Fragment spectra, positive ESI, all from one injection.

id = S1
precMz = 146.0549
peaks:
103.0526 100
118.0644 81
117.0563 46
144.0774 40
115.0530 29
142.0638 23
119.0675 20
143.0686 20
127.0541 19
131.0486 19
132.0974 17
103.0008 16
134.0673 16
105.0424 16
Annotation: Small ions: 103.0008 C3H3O4+. It comes off at 100 s.

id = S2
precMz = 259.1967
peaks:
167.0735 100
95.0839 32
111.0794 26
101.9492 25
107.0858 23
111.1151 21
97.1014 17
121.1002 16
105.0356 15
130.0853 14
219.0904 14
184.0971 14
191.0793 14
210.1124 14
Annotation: Small ions: 97.1014 C7H13+. It comes off at 627 s.

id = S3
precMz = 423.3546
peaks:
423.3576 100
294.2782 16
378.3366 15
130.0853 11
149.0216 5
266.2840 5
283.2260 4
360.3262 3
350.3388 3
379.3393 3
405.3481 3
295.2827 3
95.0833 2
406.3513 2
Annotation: Ion formula probably C25H47N2O3+. Confidence 0.61. It comes off at 519 s.
Fragment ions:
95.0833 C7H11+
130.0853 C6H12NO2+
149.0216 C8H5O3+
266.2840 C18H36N+ (loss of C7H11NO3)
283.2260 C17H31O3+ (loss of C8H16N2)
294.2782 C19H36NO+ (loss of C6H11NO2)
350.3388 C23H44NO+ (loss of C2H3NO2)
360.3262 C24H42NO+ (loss of CH5NO2)
378.3366 C24H44NO2+ (loss of CH3NO)
405.3481 C25H45N2O2+ (loss of H2O)
423.3576 C25H47N2O3+ (precursor)

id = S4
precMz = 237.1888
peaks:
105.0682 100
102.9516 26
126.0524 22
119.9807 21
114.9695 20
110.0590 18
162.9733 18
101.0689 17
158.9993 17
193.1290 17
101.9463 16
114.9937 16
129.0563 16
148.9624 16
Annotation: Unassigned. It comes off at 564 s.

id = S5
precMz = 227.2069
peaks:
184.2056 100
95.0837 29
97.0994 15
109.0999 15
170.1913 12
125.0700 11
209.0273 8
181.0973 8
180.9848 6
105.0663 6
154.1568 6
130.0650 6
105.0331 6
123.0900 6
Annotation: Small ions: 154.1568 C10H20N+. It comes off at 461 s.

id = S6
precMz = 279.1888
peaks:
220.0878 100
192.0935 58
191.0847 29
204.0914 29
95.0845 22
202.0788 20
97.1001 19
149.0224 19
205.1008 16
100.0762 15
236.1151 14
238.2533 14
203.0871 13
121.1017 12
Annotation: Small ions: 121.1017 C9H13+, 97.1001 C7H13+. It comes off at 662 s.

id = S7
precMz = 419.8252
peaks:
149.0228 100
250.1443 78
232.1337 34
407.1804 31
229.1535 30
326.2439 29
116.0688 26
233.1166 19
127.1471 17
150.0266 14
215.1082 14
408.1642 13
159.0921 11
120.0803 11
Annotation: Small ions: 127.1471 C9H19+, 116.0688 C5H10NO2+. It comes off at 352 s.

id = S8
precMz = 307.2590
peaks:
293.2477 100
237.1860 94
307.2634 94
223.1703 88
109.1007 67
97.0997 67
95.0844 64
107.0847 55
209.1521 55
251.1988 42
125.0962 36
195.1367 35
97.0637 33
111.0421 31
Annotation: Ion formula probably C20H35O2+. Confidence 0.68. It comes off at 725 s.
Fragment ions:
95.0844 C7H11+
97.0637 C6H9O+
97.0997 C7H13+
107.0847 C8H11+
109.1007 C8H13+ (loss of C12H22O2)
111.0421 C6H7O2+ (loss of C14H28)
125.0962 C8H13O+ (loss of C12H22O)
195.1367 C12H19O2+ (loss of C8H16)
209.1521 C13H21O2+ (loss of C7H14)
223.1703 C14H23O2+ (loss of C6H12)
237.1860 C15H25O2+ (loss of C5H10)
251.1988 C16H27O2+ (loss of C4H8)
293.2477 C19H33O2+ (loss of CH2)
307.2634 C20H35O2+ (precursor)

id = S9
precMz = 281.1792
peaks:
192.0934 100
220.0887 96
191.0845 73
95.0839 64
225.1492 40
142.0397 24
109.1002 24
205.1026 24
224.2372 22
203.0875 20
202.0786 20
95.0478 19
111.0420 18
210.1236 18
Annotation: Unknown. It comes off at 623 s.

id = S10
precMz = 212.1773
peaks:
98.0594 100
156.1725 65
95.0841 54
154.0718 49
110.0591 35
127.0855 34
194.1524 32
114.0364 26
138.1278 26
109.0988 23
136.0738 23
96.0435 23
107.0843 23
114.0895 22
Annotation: Small ions: 138.1278 C9H16N+. It comes off at 486 s.

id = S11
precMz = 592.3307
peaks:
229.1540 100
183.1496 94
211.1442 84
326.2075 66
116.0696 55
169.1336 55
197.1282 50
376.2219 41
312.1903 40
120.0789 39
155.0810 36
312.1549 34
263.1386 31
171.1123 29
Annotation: Ion formula probably C27H47N5NaO8+. Another ion of the same compound would help confirm this. Confidence 0.53. It comes off at 326 s.
Fragment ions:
116.0696 C5H10NO2+
169.1336 C9H17N2O+
183.1496 C10H19N2O+

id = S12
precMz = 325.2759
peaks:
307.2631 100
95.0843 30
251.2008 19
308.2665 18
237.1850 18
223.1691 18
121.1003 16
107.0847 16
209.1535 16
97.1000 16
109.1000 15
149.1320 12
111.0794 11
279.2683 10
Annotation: Precursor loses H2O to 307.2631, CH2O2 to 279.2683. Small ions: 97.1000 C7H13+. It comes off at 731 s.

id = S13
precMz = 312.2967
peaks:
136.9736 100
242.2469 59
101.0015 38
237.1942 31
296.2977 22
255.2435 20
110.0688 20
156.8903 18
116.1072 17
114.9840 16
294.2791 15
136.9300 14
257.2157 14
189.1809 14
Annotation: No annotation. It comes off at 563 s.

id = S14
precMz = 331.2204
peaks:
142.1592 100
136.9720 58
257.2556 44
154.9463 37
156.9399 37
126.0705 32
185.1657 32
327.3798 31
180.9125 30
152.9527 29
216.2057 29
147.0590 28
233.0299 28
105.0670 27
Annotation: Precursor loses C6H10O4 to 185.1657. Small ions: 142.1592 C9H20N+. It comes off at 682 s.

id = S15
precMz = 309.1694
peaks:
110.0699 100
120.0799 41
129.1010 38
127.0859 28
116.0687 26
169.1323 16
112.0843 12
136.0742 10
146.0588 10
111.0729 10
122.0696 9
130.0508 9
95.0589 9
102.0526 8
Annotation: Small ions: 116.0687 C5H10NO2+, 102.0526 C4H8NO2+. Ranked ion formulas (unconfirmed): C18H21N4O+, score 0.35. It comes off at 230 s.

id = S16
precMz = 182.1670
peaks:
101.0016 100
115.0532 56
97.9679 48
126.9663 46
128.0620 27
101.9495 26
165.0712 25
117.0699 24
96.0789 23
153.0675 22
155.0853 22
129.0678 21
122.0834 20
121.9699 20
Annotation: Unassigned. It comes off at 500 s.

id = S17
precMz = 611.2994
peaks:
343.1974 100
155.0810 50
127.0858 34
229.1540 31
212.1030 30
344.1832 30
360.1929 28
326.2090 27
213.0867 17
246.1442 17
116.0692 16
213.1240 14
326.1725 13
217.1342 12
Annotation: Small ions: 116.0692 C5H10NO2+. It comes off at 316 s.

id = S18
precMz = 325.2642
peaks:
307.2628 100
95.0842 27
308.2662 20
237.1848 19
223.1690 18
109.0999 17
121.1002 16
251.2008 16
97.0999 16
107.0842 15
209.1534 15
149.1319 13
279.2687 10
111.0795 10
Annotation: Small ions: 97.0999 C7H13+. It comes off at 732 s.

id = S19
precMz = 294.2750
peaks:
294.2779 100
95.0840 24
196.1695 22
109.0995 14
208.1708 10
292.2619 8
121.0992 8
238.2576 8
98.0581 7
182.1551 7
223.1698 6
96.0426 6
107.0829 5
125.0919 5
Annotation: Ranked ion formulas (unconfirmed): C19H36NO+, score 0.38. It comes off at 666 s.

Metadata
Species: Photorhabdus or Xenorhabdus
Instrument: impact
Preparation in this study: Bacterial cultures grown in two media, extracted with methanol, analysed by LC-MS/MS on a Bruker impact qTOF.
Extract: methanol
Material: bacterial culture extract
Method: Bruker impact qTOF LC-MS/MS
Study: PhotoXeno Thai screen
Repository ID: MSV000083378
